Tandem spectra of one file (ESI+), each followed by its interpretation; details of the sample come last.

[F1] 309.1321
161.0961 57 C11H13O+ loss of C5H8O5
175.0757 77 C11H11O2+ loss of C5H10O4
189.0915 87 C12H13O2+ loss of C4H8O4
189.1279 55 C13H17O+ loss of C3H4O5
203.1070 75 C13H15O2+ loss of C3H6O4
217.0866 62 C13H13O3+ loss of C3H8O3
217.1223 78 C14H17O2+ loss of C2H4O4
231.1022 83 C14H15O3+ loss of C2H6O3
231.1384 92 C15H19O2+ loss of CH2O4
235.0967 71 C13H15O4+ loss of C3H6O2
235.1325 56
249.1121 100 C14H17O4+ loss of C2H4O2
249.1487 65
259.1337 58
277.1079 72 C15H17O5+ loss of CH4O
277.1443 69
291.1598 55
309.1332 99 precursor
Interpretation: Likely formula C16H20O6 ([M+H]+, ion C16H21O6+). Elutes at 4.4 min.

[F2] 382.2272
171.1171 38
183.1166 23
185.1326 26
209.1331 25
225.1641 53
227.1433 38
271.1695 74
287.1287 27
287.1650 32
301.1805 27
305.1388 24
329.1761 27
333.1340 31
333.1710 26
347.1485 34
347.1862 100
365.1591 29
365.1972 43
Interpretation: Low-mass fragments fit 171.1171 C13H15+. No formula scored well. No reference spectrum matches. Elutes at 4.4 min.

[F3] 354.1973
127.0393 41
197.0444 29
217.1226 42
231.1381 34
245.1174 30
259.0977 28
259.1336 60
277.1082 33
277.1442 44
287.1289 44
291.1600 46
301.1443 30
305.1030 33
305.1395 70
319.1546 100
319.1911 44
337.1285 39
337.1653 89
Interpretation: No formula scored well. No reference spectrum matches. Elutes at 4.4 min.

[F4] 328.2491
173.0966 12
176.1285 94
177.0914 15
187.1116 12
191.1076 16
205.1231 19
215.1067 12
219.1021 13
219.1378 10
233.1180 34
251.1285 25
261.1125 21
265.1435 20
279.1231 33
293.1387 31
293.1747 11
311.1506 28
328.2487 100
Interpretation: Ion formula C18H34NO4+; adduct and structure open. A better scan would help confirm this. Much of the strong signal is not assigned to this ion. Elutes at 4.5 min.

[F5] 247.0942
119.0859 2
124.0874 40
131.0859 2 C10H11+ loss of C2H5NaO4
145.1013 3 C11H13+ loss of CH3NaO4
148.0871 2
159.0808 3 C11H11O+ loss of CH5NaO3
159.1170 3
173.0963 3 C12H13O+ loss of H3NaO3
173.1330 2
187.0756 3 C12H11O2+ loss of H5NaO2
187.1118 5
201.0918 2
201.1278 5
205.1229 2
219.1379 2
229.0874 2
229.1225 4
247.0947 100 precursor
Interpretation: Likely formula C12H16O4 ([M+Na]+, ion C12H16NaO4+). Elutes at 4.5 min.

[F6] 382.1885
83.0863 36 C6H11+
245.1171 43 C15H17O3+ loss of C4H11NO4
259.1338 40 C16H19O3+ loss of C3H9NO4
273.1140 41 C16H17O4+ loss of C3H11NO3
287.1298 65 C17H19O4+ loss of C2H9NO3
287.1660 52 C18H23O3+ loss of CH5NO4
301.1816 40
305.1402 43 C17H21O5+ loss of C2H7NO2
315.1238 37 C18H19O5+ loss of CH9NO2
315.1607 47
319.1554 43 C18H23O5+ loss of CH5NO2
329.1764 54
333.1347 84 C18H21O6+ loss of CH7NO
333.1717 38
347.1498 63 C19H23O6+ loss of H2O + NH3
347.1873 100
365.1582 62
365.2001 46
Interpretation: Likely formula C19H24O7 ([M+NH4]+, ion C19H28NO7+). Elutes at 4.5 min.

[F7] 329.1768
95.0860 22 C7H11+
109.0653 19 C7H9O+
123.0814 17 C8H11O+
161.0967 19 C11H13O+ loss of C9H12O3
163.0764 20 C10H11O2+ loss of C10H14O2
173.0965 18 C12H13O+ loss of C8H12O3
177.0914 22 C11H13O2+ loss of C9H12O2
181.0871 19 C10H13O3+ loss of C10H12O
191.1067 25 C12H15O2+ loss of C8H10O2
219.1005 20
223.1165 20
227.1065 19
241.1239 21 C16H17O2+ loss of C4H8O2
269.1161 30
269.1581 23
311.1294 26
311.1654 34 C20H23O3+ loss of H2O
329.1765 100 precursor
Interpretation: Best ion formula, uncertain: C20H25O4+. A better scan would help confirm this. Elutes at 4.5 min.
Candidates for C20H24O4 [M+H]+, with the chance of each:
- Crocetin, CC(C=CC=C(C)C(=O)O)=CC=CC=C(C)C=CC=C(C)C(=O)O 24%
- not listed 76%

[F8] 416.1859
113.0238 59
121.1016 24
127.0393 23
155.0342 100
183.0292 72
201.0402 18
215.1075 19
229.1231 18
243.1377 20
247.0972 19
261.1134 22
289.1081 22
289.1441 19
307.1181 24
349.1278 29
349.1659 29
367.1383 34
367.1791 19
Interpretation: Low-mass fragments fit 121.1016 C9H13+, 113.0238 C5H5O3+. Tentative formulas, best first: C18H30N3O6S+ 0.13. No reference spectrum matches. Elutes at 4.6 min.

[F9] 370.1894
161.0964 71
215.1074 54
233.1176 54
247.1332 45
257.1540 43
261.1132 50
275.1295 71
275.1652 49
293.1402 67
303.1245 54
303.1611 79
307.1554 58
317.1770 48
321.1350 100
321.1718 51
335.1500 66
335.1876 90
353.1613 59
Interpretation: No formula scored well. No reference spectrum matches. Elutes at 4.6 min.

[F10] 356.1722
187.1117 33 C13H15O+ loss of C4H11NO6
219.1025 37 C13H15O3+ loss of C4H11NO4
229.1222 36 C15H17O2+ loss of C2H9NO5
233.1179 35 C14H17O3+ loss of C3H9NO4
243.1393 48 C16H19O2+ loss of CH7NO5
247.0967 46 C14H15O4+ loss of C3H11NO3
247.1332 37 C15H19O3+ loss of C2H7NO4
261.1147 44 C15H17O4+ loss of C2H9NO3
261.1487 77 C16H21O3+ loss of CH5NO4
279.1236 52 C15H19O5+ loss of C2H7NO2
289.1443 66
293.1761 40
307.1186 63 C16H19O6+ loss of CH7NO
307.1552 79
321.1338 43 C17H21O6+ loss of H2O + NH3
321.1704 100
339.1444 35 C17H23O7+ loss of NH3
339.1813 56
Interpretation: Likely formula C17H22O7 ([M+NH4]+, ion C17H26NO7+). Elutes at 4.6 min.

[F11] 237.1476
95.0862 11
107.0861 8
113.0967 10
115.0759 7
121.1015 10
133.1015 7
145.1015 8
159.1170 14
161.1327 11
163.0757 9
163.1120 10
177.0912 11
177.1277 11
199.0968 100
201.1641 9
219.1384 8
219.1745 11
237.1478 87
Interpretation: Precursor loses C2H4O2 to 177.1277. Low-mass fragments fit 161.1327 C12H17+, 159.1170 C12H15+, 145.1015 C11H13+, 133.1015 C10H13+, 121.1015 C9H13+, 115.0759 C6H11O2+, 113.0967 C7H13O+, 107.0861 C8H11+, 95.0862 C7H11+. No formula scored well. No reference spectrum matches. Elutes at 4.7 min.

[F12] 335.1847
159.1173 40 C12H15+ loss of C7H12O5
173.0962 46 C12H13O+ loss of C7H14O4
187.1120 40 C13H15O+ loss of C6H12O4
201.0916 38 C13H13O2+ loss of C6H14O3
215.1069 61 C14H15O2+ loss of C5H12O3
215.1428 47
229.1227 54 C15H17O2+ loss of C4H10O3
229.1580 38
243.1015 64
257.1183 53 C16H17O3+ loss of C3H10O2
257.1532 76
275.1282 57 C16H19O4+ loss of C3H8O
285.1488 38 C18H21O3+ loss of CH6O2
289.1806 39 C18H25O3+ loss of CH2O2
303.1231 47
303.1599 65 C18H23O4+ loss of CH4O
317.1754 67 C19H25O4+ loss of H2O
335.1858 100 precursor
Interpretation: Ion formula C19H27O5+; adduct and structure open. Elutes at 4.7 min.

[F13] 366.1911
182.0452 22 C8H8NO4+ loss of C11H20O2
229.1227 14 C15H17O2+ loss of C4H11NO4
243.1383 13 C16H19O2+ loss of C3H9NO4
246.1490 50 C15H20NO2+ loss of C4H8O4
271.1348 16 C17H19O3+ loss of C2H9NO3
271.1660 13
285.1864 14
289.1450 17 C17H21O4+ loss of C2H7NO2
303.1607 15 C18H23O4+ loss of CH5NO2
303.1970 16
306.1706 100 C17H24NO4+ loss of C2H4O2
313.1815 16
317.1402 21 C18H21O5+ loss of CH7NO
331.1550 22 C19H23O5+ loss of H2O + NH3
331.1927 36
334.1658 97 C18H24NO5+ loss of CH4O
349.1654 22 C19H25O6+ loss of NH3
349.2032 30
Interpretation: Best ion formula, uncertain: C19H28NO6+. Elutes at 4.8 min.

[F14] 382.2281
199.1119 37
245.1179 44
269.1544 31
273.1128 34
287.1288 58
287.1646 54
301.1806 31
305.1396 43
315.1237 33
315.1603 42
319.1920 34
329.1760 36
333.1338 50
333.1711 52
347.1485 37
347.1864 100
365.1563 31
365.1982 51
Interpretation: No formula scored well. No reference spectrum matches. Elutes at 4.8 min.

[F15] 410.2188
95.0133 16 C5H3O2+
99.0447 15 C5H7O2+
127.0393 100 C6H7O3+
155.0342 50 C7H7O4+
161.0598 16 C10H9O2+
169.0498 49 C8H9O4+
197.0449 89 C9H9O5+
201.0396 21 C8H9O6+
283.1338 16 C18H19O3+ loss of C3H13NO4
297.1493 14 C19H21O3+ loss of C2H11NO4
301.1442 15 C18H21O4+ loss of C3H11NO3
315.1595 19 C19H23O4+ loss of C2H9NO3
333.1701 16 C19H25O5+ loss of C2H7NO2
343.1541 17 C20H23O5+ loss of CH9NO2
361.1656 26 C20H25O6+ loss of CH7NO
375.1789 23
375.2209 16
393.1907 23 C21H29O7+ loss of NH3
Interpretation: Best ion formula, uncertain: C21H32NO7+. Elutes at 4.8 min.

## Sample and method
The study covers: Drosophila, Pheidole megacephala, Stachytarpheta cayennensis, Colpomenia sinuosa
Instrument: Q Exactive
Preparation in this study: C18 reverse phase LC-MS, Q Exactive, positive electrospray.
This injection: method: C18 reverse phase, positive mode, Q Exactive; latitude and longitude as deposited: 21.63 N, 158.04 W; material: seawater dissolved organic matter; extract: methanol (100%)
Title: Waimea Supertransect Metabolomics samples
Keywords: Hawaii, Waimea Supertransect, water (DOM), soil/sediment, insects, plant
